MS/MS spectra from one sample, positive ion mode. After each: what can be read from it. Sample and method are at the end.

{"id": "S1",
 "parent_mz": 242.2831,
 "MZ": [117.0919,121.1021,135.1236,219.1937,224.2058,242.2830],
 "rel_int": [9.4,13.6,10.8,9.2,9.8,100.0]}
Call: Ion formula probably C16H36N+. Eluted at 5.7 min.

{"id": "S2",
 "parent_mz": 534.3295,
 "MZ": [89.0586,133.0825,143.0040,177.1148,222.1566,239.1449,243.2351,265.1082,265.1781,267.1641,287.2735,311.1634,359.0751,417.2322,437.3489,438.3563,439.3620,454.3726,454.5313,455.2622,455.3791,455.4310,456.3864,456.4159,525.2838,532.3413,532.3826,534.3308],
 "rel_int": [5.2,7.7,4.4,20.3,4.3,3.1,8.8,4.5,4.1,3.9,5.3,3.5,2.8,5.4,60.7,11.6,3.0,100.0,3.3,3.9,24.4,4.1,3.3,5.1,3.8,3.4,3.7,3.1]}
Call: Ion formula probably C23H52NO10S+. Eluted at 5.8 min.

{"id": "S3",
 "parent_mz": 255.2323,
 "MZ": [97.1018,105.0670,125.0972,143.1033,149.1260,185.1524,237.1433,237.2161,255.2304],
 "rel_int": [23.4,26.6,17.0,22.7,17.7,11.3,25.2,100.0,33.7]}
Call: C16H31O2+; most likely C16H30O2 as [M+H]+. No structure assigned. Some main peaks are unassigned, so the spectrum may be mixed. Eluted at 5.9 min.

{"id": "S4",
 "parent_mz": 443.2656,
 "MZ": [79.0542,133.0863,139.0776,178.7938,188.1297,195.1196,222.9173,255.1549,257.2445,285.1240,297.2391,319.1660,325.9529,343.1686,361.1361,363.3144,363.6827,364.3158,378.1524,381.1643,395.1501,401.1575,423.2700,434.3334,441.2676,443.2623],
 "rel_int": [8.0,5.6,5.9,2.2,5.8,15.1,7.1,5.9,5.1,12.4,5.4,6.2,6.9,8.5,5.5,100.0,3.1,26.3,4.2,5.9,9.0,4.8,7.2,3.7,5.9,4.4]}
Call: Ion formula C20H43O8S+; adduct and structure open. This scan alone may not settle the call. Some main peaks are unassigned, so the spectrum may be mixed. Eluted at 6.0 min.

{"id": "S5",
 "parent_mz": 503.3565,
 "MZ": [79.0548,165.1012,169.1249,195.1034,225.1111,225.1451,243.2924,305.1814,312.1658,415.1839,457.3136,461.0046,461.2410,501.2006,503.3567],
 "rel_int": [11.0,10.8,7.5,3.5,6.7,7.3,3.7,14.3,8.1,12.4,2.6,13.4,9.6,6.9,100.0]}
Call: Neutral losses: C2H6O to 457.3136. By mass alone: 79.0548 C6H7+. Eluted at 5.8 min.

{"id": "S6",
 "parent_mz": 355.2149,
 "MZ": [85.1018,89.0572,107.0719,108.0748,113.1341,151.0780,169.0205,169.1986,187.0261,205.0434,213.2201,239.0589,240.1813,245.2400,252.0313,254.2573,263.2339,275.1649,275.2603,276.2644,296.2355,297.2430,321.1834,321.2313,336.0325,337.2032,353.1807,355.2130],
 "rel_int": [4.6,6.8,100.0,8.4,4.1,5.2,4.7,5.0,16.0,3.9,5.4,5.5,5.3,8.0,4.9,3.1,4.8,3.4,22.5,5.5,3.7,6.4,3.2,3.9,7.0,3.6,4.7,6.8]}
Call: Ion formula probably C16H35O6S+. This scan alone may not settle the call. Some main peaks are unassigned, so the spectrum may be mixed. Eluted at 5.9 min.

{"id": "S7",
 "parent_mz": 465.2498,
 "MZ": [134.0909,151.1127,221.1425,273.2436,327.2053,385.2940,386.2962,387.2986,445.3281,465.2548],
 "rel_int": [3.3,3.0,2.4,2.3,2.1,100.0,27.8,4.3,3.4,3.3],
 "ann": ["","","","","","C20H42NaO5+","","","",""]}
Call: [M+Na]+ of C20H42O8S; a weak lead is CCCCCCCCCCCCOCCOCCOCCOCCOS(=O)(=O)O or something close to it. Confidence 0.62. Eluted at 6.0 min.
Structure candidates for C20H42O8S [M+Na]+, most likely first: CCCCCCCCCCCCOCCOCCOCCOCCOS(=O)(=O)O: 0.62 | not listed: 0.38

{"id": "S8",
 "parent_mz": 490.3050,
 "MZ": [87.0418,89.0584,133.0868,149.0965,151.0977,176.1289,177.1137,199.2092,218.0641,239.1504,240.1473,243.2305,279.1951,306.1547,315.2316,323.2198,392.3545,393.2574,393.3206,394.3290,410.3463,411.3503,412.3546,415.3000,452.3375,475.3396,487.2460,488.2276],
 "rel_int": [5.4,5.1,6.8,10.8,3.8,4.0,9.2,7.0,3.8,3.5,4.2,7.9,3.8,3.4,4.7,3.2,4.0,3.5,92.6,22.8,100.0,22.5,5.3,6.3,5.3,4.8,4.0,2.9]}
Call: C21H48NO9S+; most likely C21H44O9S as [M+NH4]+. No structure assigned. Eluted at 5.7 min.

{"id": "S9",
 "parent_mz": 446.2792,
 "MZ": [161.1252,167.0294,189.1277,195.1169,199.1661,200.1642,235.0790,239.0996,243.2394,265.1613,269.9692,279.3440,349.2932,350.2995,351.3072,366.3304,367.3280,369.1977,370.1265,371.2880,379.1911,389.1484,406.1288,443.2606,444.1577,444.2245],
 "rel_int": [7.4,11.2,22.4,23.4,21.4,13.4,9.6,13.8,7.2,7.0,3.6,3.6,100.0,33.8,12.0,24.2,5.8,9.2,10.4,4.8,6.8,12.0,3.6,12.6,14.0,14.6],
 "ann": ["","","C13H17O+","C15H15+","","C11H22NO2+","","","","","","","C19H41O5+","","","","","","","","","","","","",""]}
Call: Ion formula probably C19H44NO8S+. This scan alone may not settle the call. Confidence 0.62. Eluted at 5.7 min.
Structure candidates for C19H40O8S [M+NH4]+, most likely first: CCCCCCCCCCCOCCOCCOCCOCCOS(=O)(=O)O: 0.32 | not listed: 0.68

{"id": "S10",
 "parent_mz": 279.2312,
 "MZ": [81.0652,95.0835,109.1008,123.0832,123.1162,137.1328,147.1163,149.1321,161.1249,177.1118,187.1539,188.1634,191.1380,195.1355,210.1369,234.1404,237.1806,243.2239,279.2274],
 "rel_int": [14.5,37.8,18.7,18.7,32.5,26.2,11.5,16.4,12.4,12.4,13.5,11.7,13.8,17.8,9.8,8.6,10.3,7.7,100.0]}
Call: By mass alone: 149.1321 C11H17+, 147.1163 C11H15+, 137.1328 C10H17+, 123.1162 C9H15+, 109.1008 C8H13+. Eluted at 6.0 min.

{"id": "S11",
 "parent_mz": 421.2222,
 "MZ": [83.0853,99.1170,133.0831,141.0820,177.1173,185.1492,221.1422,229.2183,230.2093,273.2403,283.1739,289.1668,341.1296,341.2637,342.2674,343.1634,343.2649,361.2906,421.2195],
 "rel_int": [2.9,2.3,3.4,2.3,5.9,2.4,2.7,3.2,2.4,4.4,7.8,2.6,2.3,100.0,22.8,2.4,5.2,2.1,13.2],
 "ann": ["","","","","","","","","","C16H33O3+","","","","C18H38NaO4+","","","","","precursor"]}
Call: C18H38NaO7S+; most likely C18H38O7S as [M+Na]+. No structure assigned. Class: Organic sulfuric acids and derivatives. This scan alone may not settle the call. Confidence 0.92. Eluted at 5.9 min.
Structure candidates for C18H38O7S [M+Na]+, most likely first: 2-[2-(2-dodecoxyethoxy)ethoxy]ethyl hydrogen sulfate, CCCCCCCCCCCCOCCOCCOCCOS(=O)(=O)O: 0.41 | not listed: 0.59

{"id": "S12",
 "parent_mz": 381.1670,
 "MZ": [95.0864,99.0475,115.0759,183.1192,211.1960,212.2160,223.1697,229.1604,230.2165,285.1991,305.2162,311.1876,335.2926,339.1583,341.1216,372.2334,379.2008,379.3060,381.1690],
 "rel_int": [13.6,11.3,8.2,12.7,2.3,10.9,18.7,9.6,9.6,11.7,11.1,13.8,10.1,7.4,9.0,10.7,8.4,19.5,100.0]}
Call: Neutral losses: C2H2O to 339.1583. By mass alone: 115.0759 C6H11O2+, 95.0864 C7H11+. Eluted at 5.9 min.

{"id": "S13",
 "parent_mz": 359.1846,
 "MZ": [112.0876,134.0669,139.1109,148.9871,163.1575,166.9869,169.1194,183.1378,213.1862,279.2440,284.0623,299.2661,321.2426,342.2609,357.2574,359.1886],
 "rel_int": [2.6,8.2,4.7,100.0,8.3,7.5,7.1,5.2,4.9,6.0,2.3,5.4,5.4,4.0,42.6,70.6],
 "ann": ["","","C9H15O+","C2H6NaO4S+","","","C8H18NaO2+","C11H19O2+","C13H25O2+","","","","","","","precursor"]}
Call: C16H32NaO5S+; most likely C16H32O5S as [M+Na]+. No structure assigned. This scan alone may not settle the call. Confidence 0.83. Eluted at 5.9 min.
Structure candidates for C16H32O5S [M+Na]+, most likely first: 2-tetradecanoyloxyethanesulfonic acid, CCCCCCCCCCCCCC(=O)OCCS(=O)(=O)O: 0.10 | not listed: 0.90

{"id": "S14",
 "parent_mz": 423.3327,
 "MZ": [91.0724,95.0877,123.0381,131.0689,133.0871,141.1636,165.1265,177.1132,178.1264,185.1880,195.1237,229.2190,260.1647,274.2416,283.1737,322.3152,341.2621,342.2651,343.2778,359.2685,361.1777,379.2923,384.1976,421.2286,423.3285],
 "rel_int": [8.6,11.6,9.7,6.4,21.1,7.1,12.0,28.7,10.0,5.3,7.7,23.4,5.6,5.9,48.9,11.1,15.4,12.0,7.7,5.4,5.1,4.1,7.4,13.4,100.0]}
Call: Ion formula probably C22H47O7+. Eluted at 6.0 min.

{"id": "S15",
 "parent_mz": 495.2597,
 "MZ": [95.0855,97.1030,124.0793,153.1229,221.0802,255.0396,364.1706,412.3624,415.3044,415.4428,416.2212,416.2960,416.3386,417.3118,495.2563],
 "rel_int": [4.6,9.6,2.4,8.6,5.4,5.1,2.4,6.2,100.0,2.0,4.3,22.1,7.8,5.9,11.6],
 "ann": ["C7H11+","","","","C12H13O4+","","","","C21H44NaO6+","","","","","","precursor"]}
Call: C21H44NaO9S+; most likely C21H44O9S as [M+Na]+. No structure assigned. This ion alone may not settle the call. Confidence 0.88. Eluted at 5.8 min.

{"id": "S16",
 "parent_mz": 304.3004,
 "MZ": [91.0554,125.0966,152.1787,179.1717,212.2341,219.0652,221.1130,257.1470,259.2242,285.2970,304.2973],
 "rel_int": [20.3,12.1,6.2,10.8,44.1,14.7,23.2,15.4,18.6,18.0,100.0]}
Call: Ion formula probably C21H38N+. Some main peaks are unassigned, so the spectrum may be mixed. Eluted at 5.9 min.

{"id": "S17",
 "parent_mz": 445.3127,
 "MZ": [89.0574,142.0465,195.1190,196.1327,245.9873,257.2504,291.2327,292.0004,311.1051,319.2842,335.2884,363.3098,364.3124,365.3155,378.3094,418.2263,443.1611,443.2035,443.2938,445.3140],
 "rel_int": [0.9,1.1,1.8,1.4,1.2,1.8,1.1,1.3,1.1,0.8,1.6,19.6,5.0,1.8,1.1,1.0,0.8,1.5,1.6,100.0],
 "ann": ["","","","","","","C19H31O2+","","","","","C20H43O5+","","","","","","","","precursor"]}
Call: C22H46NaO7+; most likely C22H46O7 as [M+Na]+. No structure assigned. This ion alone may not settle the call. Confidence 0.74. Eluted at 6.0 min.

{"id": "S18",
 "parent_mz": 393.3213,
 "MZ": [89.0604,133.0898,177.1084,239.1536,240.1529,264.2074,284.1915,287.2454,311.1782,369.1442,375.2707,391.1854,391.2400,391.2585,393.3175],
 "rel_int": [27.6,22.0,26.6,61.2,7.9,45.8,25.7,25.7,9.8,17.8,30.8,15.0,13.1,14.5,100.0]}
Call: Ion formula C21H45O6+; adduct and structure open. This scan alone may not settle the call. Some main peaks are unassigned, so the spectrum may be mixed. Eluted at 5.8 min.

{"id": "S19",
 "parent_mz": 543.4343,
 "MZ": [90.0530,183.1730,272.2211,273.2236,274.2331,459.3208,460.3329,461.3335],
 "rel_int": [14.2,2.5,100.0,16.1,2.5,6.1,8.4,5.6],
 "ann": ["","","C15H30NO3+","","","","",""]}
Call: C30H59N2O6+; most likely C15H29NO3 as [2M+H]+. No structure assigned. This ion alone may not settle the call. Confidence 0.71. Eluted at 5.8 min.

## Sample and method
Sample origin: Homo sapiens
Instrument: maXis
Preparation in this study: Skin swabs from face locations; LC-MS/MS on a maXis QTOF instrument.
Run details: treatment: Colgate facial cleanser; material: facial skin swab; time: day 14, 24 hours after use
Data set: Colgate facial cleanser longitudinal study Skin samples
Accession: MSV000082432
